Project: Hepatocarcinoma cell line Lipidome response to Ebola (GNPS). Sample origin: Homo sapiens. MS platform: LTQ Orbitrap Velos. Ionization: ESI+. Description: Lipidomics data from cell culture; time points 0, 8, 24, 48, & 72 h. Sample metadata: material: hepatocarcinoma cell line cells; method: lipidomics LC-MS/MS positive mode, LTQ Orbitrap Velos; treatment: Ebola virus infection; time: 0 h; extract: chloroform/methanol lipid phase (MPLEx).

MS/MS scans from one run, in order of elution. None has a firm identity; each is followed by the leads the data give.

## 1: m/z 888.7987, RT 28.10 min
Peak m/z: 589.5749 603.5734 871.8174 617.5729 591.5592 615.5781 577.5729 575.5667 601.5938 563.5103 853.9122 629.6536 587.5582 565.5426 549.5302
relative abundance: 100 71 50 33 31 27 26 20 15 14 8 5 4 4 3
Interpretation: Tentative composition C56H106NO6+. This scan alone may not settle the call.

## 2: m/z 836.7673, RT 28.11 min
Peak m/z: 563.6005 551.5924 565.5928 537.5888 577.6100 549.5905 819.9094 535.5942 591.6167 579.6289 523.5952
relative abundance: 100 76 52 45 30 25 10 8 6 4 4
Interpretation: The ion is C52H102NO6+. This scan alone may not settle the call.

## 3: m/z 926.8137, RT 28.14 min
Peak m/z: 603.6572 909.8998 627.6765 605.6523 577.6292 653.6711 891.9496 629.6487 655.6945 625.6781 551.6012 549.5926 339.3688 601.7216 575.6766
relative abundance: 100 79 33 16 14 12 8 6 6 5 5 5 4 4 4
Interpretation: Tentative composition C59H108NO6+.

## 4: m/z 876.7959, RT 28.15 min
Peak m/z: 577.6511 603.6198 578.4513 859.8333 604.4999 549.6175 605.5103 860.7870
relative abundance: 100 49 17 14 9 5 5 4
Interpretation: The ion is C55H106NO6+. Likely class: Glycerolipids. This scan alone may not settle the call.
Fragment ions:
m/z 578.4513 C35H62O6+•

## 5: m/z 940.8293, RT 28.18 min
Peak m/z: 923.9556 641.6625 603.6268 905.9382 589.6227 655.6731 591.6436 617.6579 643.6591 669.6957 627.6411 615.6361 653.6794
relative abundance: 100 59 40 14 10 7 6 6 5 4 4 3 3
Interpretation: Tentative composition C60H110NO6+. This scan alone may not settle the call. Much of the strong signal is not assigned to this ion.

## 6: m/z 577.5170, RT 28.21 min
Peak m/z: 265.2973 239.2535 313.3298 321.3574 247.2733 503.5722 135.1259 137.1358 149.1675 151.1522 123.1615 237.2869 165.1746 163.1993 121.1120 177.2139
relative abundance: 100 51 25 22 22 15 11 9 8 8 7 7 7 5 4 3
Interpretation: The ion is C37H69O4+. This scan alone may not settle the call.

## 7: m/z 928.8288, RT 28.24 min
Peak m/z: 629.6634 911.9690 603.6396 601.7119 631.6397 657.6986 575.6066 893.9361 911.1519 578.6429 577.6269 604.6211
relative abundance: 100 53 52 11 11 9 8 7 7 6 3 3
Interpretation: Tentative composition C59H110NO6+.

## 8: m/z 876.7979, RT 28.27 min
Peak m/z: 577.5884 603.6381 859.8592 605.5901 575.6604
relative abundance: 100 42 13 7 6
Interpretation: The ion is C55H106NO6+. This scan alone may not settle the call.

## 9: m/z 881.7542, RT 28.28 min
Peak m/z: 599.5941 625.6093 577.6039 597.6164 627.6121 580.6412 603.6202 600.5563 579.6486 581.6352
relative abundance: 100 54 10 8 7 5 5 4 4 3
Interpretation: The ion is C55H102NaO6+. This scan alone may not settle the call.

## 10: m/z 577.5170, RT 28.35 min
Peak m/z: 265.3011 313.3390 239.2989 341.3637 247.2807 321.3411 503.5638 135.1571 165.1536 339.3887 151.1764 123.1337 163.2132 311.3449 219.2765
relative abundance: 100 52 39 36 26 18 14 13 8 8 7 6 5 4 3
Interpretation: The ion is C37H69O4+. This scan alone may not settle the call.

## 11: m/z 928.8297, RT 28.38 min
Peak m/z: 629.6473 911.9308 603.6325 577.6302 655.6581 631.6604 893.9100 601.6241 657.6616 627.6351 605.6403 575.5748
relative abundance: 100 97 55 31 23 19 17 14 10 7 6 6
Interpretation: Tentative composition C59H110NO6+. This scan alone may not settle the call.
Fragment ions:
m/z 655.6581 C42H87O4+
m/z 577.6302 C40H81O+
m/z 575.5748 C39H75O2+

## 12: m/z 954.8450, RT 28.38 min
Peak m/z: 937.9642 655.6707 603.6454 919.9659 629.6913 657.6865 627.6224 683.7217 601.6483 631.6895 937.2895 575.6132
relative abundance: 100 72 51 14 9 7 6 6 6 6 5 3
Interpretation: Tentative composition C61H112NO6+.

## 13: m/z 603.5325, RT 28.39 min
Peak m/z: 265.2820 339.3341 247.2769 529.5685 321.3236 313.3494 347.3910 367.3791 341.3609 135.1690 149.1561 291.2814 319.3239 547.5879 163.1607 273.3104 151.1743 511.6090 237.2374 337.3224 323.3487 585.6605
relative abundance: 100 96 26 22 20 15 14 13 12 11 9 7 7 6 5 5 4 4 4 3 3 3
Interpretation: Tentative composition C39H71O4+.

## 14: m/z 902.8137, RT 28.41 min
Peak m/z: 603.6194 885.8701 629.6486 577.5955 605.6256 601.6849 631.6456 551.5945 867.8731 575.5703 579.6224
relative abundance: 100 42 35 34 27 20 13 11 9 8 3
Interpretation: The ion is C57H108NO6+.

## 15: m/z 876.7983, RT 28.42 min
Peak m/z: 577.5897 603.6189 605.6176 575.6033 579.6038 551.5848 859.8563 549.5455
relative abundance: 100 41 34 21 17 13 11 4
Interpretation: The ion is C55H106NO6+. This scan alone may not settle the call.

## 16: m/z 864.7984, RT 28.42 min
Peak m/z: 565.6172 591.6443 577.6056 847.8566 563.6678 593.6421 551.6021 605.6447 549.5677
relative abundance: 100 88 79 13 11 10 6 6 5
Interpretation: Tentative composition C54H106NO6+. This scan alone may not settle the call.
Fragment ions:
m/z 591.6443 C41H83O+

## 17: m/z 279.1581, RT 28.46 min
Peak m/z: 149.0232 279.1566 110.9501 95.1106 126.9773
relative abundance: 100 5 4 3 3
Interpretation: Ion C16H23O4+, likely [M+H]+ of C16H22O4; structure open. Likely class: Benzene and substituted derivatives.
Structure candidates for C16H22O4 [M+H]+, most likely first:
Diisobutyl phthalate, CC(C)COC(=O)c1ccccc1C(=O)OCC(C)C 0.27
Dibutyl phthalate, CCCCOC(=O)c1ccccc1C(=O)OCCCC 0.08
Octyl hydrogen phthalate, CCCCCCCCOC(=O)c1ccccc1C(=O)O 0.08
something else 0.57
Fragment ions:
m/z 279.1566 C16H23O4+ precursor
m/z 149.0232 C8H5O3+

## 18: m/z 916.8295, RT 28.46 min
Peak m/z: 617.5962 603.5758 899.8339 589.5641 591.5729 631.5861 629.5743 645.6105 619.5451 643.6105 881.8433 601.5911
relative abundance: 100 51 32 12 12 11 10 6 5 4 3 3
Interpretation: Tentative composition C58H110NO6+.

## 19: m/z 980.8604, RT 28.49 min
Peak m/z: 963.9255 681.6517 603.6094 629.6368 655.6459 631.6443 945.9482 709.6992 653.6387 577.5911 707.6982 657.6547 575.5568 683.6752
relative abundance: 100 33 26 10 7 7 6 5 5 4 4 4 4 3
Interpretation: Tentative composition C63H114NO6+. This scan alone may not settle the call. Much of the strong signal is not assigned to this ion.

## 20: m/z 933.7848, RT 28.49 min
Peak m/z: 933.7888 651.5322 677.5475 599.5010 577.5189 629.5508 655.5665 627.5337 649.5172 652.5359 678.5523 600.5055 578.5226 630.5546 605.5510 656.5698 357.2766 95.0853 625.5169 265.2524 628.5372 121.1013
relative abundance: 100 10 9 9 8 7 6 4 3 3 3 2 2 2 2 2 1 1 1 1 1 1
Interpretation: Ion C59H106NaO6+, likely [M+Na]+ of C59H106O6; structure open. Likely class: Glycerolipids.
Fragment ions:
m/z 933.7888 C59H106NaO6+ precursor
m/z 677.5475 C43H74NaO4+
m/z 655.5665 C43H75O4+
m/z 649.5172 C41H70NaO4+
m/z 629.5508 C41H73O4+
m/z 605.5510 C39H73O4+
m/z 577.5189 C37H69O4+
m/z 357.2766 C22H38NaO2+
m/z 265.2524 C18H33O+
m/z 121.1013 C9H13+
m/z 95.0853 C7H11+

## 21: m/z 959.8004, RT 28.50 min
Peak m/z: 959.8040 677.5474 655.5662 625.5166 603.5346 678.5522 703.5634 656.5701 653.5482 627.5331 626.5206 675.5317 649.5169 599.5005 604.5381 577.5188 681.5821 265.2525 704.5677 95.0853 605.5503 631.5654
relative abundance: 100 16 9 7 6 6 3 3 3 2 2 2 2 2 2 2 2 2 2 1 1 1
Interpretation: Tentative composition C61H108NaO6+.
Fragment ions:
m/z 959.8040 C61H108NaO6+ precursor
m/z 703.5634 C45H76NaO4+
m/z 681.5821 C45H77O4+
m/z 675.5317 C43H72NaO4+
m/z 655.5662 C43H75O4+
m/z 605.5503 C39H73O4+
m/z 603.5346 C39H71O4+
m/z 577.5188 C37H69O4+
m/z 265.2525 C18H33O+
m/z 95.0853 C7H11+

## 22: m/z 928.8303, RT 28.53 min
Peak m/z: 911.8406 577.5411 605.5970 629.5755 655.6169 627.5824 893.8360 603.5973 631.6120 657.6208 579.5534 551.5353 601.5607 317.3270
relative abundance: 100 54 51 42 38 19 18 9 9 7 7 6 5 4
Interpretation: The ion is C59H110NO6+. This scan alone may not settle the call.
